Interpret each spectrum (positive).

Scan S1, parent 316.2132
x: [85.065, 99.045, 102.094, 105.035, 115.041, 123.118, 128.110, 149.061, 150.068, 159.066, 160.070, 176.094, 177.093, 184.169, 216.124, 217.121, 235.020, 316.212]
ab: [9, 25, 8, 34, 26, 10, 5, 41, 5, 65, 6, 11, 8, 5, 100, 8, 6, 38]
label: ["C5H9O+", "C5H7O2+", null, "C7H5O+", null, "C9H15+ (loss of C7H15NO5)", null, "C9H9O2+ (loss of C7H21NO3)", null, "C7H11O4+ (loss of C9H19NO)", null, "C7H14NO4+ (loss of C9H16O)", null, null, "C10H18NO4+ (loss of C6H12O)", null, null, "C16H30NO5+ precursor"]
Annotation: [M+H]+ of C16H29NO5; a weak lead is COC(=O)CCC(=O)OCCN1C(C)(C)CC(O)CC1(C)C or something close to it. (p = 0.52). Retention time: 90 s.
Ranked candidates for C16H29NO5 [M+H]+: COC(=O)CCC(=O)OCCN1C(C)(C)CC(O)CC1(C)C, p=41% | C=C(CC(=O)OC)OOCCN1C(C)(C)CC(O)CC1(C)C, p=7% | COC(=O)CCC(=O)OCCN1C(C)(C)CCC(O)C1(C)C, p=5% | other, p=47%

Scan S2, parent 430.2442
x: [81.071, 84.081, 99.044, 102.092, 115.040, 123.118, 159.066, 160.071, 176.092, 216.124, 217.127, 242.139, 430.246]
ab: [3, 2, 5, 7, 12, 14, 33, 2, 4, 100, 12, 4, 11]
label: [null, null, "C5H7O2+", "C5H12NO+", "C5H7O3+ from *C(=O)CCC(=O)OC", "C9H15+", "C7H11O4+ from *CCOC(=O)CCC(=O)OC", null, null, "C10H18NO4+", null, "C12H20NO4+ (loss of C9H16O4)", "C21H36NO8+ precursor"]
Annotation: [M+H]+ of C21H35NO8, probably COC(=O)CCC(=O)OCCN1C(C)(C)CC(OC(=O)CCC(=O)OC)CC1(C)C. Likely class: Carboxylic acids and derivatives. (p = 0.78). Retention time: 174 s.
Ranked candidates for C21H35NO8 [M+H]+: COC(=O)CCC(=O)OCCN1C(C)(C)CC(OC(=O)CCC(=O)OC)CC1(C)C, p=78% | other, p=22%

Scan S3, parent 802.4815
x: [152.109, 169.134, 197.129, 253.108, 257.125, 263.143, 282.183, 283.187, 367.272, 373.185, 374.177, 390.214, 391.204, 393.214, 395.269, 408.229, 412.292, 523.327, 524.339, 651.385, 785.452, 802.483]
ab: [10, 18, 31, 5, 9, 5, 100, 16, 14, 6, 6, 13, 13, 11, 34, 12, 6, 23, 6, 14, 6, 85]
label: ["C9H14NO+", "C9H17N2O+", "C10H17N2O2+", null, null, null, "C14H24N3O3+", null, null, null, null, null, null, null, null, null, null, null, null, null, null, "C39H64N9O9+ precursor"]
Annotation: Tentative composition C39H64N9O9+. (p = 0.50). Retention time: 305 s.

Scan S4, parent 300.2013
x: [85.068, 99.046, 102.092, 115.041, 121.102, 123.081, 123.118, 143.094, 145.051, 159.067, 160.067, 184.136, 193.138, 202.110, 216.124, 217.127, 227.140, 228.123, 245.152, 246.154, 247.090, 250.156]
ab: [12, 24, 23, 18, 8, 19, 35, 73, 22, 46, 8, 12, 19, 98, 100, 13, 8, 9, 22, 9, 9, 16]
label: [null, "C5H7O2+", null, "C5H7O3+ (loss of C7H23NO4)", "C9H13+ (loss of C3H17NO7)", "C8H11O+ (loss of C4H19NO6)", "C9H15+ (loss of C3H15NO7)", null, "C6H9O4+ (loss of C6H21NO3)", "C7H11O4+ (loss of C5H19NO3)", null, null, null, "C9H16NO4+ (loss of C3H14O3)", "C10H18NO4+ (loss of C2H12O3)", null, null, null, null, null, null, null]
Annotation: Tentative composition C12H30NO7+. The call may need more than this one scan. (p = 0.62). Retention time: 155 s.

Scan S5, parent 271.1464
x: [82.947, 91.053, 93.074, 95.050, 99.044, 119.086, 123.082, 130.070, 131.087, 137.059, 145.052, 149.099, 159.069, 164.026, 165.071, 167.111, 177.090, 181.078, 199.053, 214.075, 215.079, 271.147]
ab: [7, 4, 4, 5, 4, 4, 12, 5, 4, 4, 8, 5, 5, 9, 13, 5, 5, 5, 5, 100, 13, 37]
label: [null, null, null, "C6H7O+ (loss of C10H12N2O)", "C5H7O2+ (loss of C11H12N2)", "C9H11+ (loss of C7H8N2O2)", "C8H11O+ (loss of C8H8N2O)", null, null, null, null, null, null, null, "C13H9+ (loss of C3H10N2O2)", null, null, "C12H9N2+ (loss of C4H10O2)", "C11H7N2O2+ (loss of C5H12)", null, null, "C16H19N2O2+ precursor"]
Annotation: [M+H]+ of C16H18N2O2, probably Quinolactacin A, CCC(C)C1N=C(O)c2c1n(C)c1ccccc1c2=O. (p = 0.71). Retention time: 190 s.
Ranked candidates for C16H18N2O2 [M+H]+: Quinolactacin A, CCC(C)C1N=C(O)c2c1n(C)c1ccccc1c2=O, p=71% | Quinocitrinine B, CCC(C)C1NC(=O)c2cc3ccc(=O)cc-3n(C)c21, p=4% | other, p=25%

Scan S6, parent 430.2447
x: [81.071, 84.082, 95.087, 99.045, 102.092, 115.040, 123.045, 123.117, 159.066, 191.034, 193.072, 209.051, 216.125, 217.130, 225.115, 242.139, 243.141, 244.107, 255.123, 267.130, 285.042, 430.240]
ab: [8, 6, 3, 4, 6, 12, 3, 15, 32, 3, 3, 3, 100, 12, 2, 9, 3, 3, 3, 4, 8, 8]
label: ["C6H9+", "C5H10N+ tetrahydropyridinium (piperidine type)", null, null, "C5H12NO+", "C5H7O3+ from *C(=O)CCC(=O)OC", null, "C9H15+", "C7H11O4+ from *CCOC(=O)CCC(=O)OC", null, null, null, "C10H18NO4+", null, null, "C12H20NO4+ (loss of C9H16O4)", null, null, null, null, null, null]
Annotation: [M+H]+ of C21H35NO8, probably COC(=O)CCC(=O)OCCN1C(C)(C)CC(OC(=O)CCC(=O)OC)CC1(C)C. Likely class: Carboxylic acids and derivatives. (p = 0.77). Retention time: 180 s.
Ranked candidates for C21H35NO8 [M+H]+: COC(=O)CCC(=O)OCCN1C(C)(C)CC(OC(=O)CCC(=O)OC)CC1(C)C, p=77% | other, p=23%

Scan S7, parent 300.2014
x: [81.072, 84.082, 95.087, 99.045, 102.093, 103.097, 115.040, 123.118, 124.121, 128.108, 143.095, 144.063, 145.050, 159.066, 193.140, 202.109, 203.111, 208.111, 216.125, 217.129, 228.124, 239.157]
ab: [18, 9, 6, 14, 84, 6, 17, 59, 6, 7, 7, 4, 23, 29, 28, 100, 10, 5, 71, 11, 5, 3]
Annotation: Likely magnesium adduct ion: MgC12H31NO4Na+. (p = 0.56). Retention time: 158 s.

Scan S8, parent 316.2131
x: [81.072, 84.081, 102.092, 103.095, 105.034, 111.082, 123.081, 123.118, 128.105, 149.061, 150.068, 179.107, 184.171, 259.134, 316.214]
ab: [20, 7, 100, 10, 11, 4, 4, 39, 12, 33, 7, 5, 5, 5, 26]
label: [null, "C5H10N+", "C5H12NO+", null, "C7H5O+", "C7H11O+", null, "C9H15+ (loss of C7H15NO5)", null, "C9H9O2+ (loss of C7H21NO3)", null, null, "C11H22NO+ (loss of C5H8O4)", null, "C16H30NO5+ precursor"]
Annotation: C16H30NO5+; most likely C16H29NO5 as [M+H]+. No structure assigned. Likely class: Fatty Acyls. (p = 0.89). Retention time: 135 s.
Ranked candidates for C16H29NO5 [M+H]+: COC(=O)CCC(=O)OCCN1C(C)(C)CC(O)CC1(C)C, p=21% | COC(=O)CCC(=O)OC1CC(C)(C)N(CCO)C(C)(C)C1 (in silico), p=6% | other, p=73%

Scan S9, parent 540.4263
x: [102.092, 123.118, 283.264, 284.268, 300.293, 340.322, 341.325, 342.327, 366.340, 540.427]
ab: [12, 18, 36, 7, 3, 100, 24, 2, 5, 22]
label: ["C5H12NO+", "C9H15+", "C18H35O2+", null, null, "C21H42NO2+", null, null, "C23H44NO2+ (loss of C8H14O4)", "C31H58NO6+ precursor"]
Annotation: C31H58NO6+; most likely C31H57NO6 as [M+H]+. No structure assigned. Likely class: Fatty Acyls. (p = 0.81). Retention time: 318 s.
Ranked candidates for C31H57NO6 [M+H]+: CCCCCCCCCCCCCCCC(=O)OCCN1C(C)(C)CC(OC(=O)CCC(=O)O)CC1(C)C (in silico), p=23% | other, p=77%

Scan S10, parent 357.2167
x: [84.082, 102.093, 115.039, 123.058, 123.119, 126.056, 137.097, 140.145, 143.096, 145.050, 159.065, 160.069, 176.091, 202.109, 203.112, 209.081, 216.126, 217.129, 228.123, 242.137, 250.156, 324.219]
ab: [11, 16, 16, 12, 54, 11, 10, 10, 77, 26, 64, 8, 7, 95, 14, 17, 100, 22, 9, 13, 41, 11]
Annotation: Likely magnesium adduct ion: MgC17H34N2O2Cl+. (p = 0.51). Retention time: 178 s.

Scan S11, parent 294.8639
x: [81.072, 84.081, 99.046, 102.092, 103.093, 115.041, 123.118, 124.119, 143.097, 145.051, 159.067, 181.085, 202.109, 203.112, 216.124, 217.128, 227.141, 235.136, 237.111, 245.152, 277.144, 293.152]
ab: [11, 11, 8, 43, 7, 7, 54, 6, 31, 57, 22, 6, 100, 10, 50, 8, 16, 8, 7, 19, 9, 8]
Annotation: Fragments with one fitting formula: 84.081 C5H10N+, 81.072 C6H9+. Retention time: 161 s.

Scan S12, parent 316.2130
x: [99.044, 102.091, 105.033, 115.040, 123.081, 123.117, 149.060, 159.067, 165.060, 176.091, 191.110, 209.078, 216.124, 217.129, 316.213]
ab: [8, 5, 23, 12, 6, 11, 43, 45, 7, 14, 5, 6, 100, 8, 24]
label: ["C5H7O2+", "C5H12NO+", "C7H5O+", "C5H7O3+", "C8H11O+ (loss of C8H19NO4)", "C9H15+ (loss of C7H15NO5)", "C9H9O2+ (loss of C7H21NO3)", "C7H11O4+ (loss of C9H19NO)", null, null, null, null, "C10H18NO4+ (loss of C6H12O)", null, "C16H30NO5+ precursor"]
Annotation: [M+H]+ of C16H29NO5; a weak lead is COC(=O)CCC(=O)OCCN1C(C)(C)CC(O)CC1(C)C or something close to it. (p = 0.52). Retention time: 87 s.
Ranked candidates for C16H29NO5 [M+H]+: COC(=O)CCC(=O)OCCN1C(C)(C)CC(O)CC1(C)C, p=41% | C=C(CC(=O)OC)OOCCN1C(C)(C)CC(O)CC1(C)C, p=7% | COC(=O)CCC(=O)OCCN1C(C)(C)CCC(O)C1(C)C, p=5% | other, p=47%

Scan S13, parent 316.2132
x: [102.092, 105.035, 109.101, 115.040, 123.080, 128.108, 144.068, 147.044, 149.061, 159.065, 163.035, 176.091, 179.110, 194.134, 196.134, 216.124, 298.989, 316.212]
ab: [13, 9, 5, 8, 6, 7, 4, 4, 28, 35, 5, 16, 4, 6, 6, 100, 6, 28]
label: ["C5H12NO+", "C7H5O+", "C8H13+", "C5H7O3+", "C8H11O+ (loss of C8H19NO4)", "C7H14NO+ (loss of C9H16O4)", null, "C9H7O2+ (loss of C7H23NO3)", "C9H9O2+ (loss of C7H21NO3)", "C7H11O4+ (loss of C9H19NO)", null, null, null, null, "C11H18NO2+ (loss of C5H12O3)", "C10H18NO4+ (loss of C6H12O)", null, "C16H30NO5+ precursor"]
Annotation: [M+H]+ of C16H29NO5; best candidate, uncertain: COC(=O)CCC(=O)OCCN1C(C)(C)CC(O)CC1(C)C. Likely class: Fatty Acyls. (p = 0.57). Retention time: 88 s.
Ranked candidates for C16H29NO5 [M+H]+: COC(=O)CCC(=O)OCCN1C(C)(C)CC(O)CC1(C)C, p=57% | C=C(CC(=O)OC)OOCCN1C(C)(C)CC(O)CC1(C)C, p=3% | other, p=40%

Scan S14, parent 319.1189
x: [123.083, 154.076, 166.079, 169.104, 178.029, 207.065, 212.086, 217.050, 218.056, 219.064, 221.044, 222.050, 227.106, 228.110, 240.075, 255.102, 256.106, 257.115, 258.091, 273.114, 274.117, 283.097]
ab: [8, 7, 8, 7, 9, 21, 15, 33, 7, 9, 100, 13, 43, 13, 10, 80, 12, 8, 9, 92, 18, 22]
label: [null, null, null, null, null, "C11H11O4+ (loss of C6H8O2)", null, "C12H9O4+ (loss of C5H10O2)", null, null, "C11H9O5+ (loss of C6H10O)", null, null, null, null, "C16H15O3+ (loss of CH2O2 + H2O)", null, null, null, "C16H17O4+ (loss of CH2O2)", null, "C17H15O4+ (loss of 2 H2O)"]
Annotation: C17H19O6+; most likely C17H18O6 as [M+H]+. No structure assigned. (p = 0.89). Retention time: 225 s.

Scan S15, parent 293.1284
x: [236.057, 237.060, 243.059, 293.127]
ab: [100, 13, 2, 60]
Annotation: [M+Na]+ of C16H18N2O2, probably Quinolactacin A, CCC(C)C1N=C(O)c2c1n(C)c1ccccc1c2=O. (p = 0.74). Retention time: 185 s.
Ranked candidates for C16H18N2O2 [M+Na]+: Quinolactacin A, CCC(C)C1N=C(O)c2c1n(C)c1ccccc1c2=O, p=74% | Quinolactacin E, CC(C)CC1NC(=O)c2c1n(C)c1ccccc1c2=O, p=4% | other, p=22%

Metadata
Sample origin: Byssochlamys verrucosa
Acquired on: impact HD
Preparation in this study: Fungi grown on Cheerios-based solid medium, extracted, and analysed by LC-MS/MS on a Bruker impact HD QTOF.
Medium: Cheerios-based medium
Material: fungal culture extract
Study: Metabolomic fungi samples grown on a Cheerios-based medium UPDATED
